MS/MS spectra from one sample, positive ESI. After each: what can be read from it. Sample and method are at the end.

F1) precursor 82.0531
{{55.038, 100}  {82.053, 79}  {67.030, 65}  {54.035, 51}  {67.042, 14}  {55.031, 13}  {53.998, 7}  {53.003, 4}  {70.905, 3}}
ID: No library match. No confident formula. Small ions: 67.030 C3H3N2+, 54.035 C3H4N+. It comes off at 14.2 min.

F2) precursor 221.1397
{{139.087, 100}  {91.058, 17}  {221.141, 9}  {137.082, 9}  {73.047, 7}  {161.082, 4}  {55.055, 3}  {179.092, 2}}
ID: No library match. Candidate ion formulas, none certain: C11H17N4O+ (71% of fragment height). Small ions: 139.087 C7H11N2O+. It comes off at 14.2 min.

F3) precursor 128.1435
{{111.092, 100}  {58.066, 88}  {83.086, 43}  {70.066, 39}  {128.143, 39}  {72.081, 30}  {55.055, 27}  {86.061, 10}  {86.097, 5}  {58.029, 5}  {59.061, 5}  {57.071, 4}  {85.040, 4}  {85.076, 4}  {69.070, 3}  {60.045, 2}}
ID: Ion C8H18N+, likely [M+H]+ of C8H17N; structure open. Estimated probability 0.89. It comes off at 14.2 min.
Ranked candidates for C8H17N [M+H]+: N-ethylhex-2-en-1-amine, CCCC=CCNCC: 10% | N,N,4-trimethylpent-3-en-1-amine, CC(C)=CCCN(C)C: 8% | something else: 82%

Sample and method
MS platform: Q Exactive HF
Preparation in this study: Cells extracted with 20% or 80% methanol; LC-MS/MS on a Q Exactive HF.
Sample metadata: medium: BG11; extract: 80% methanol; run type: medium control
Dataset: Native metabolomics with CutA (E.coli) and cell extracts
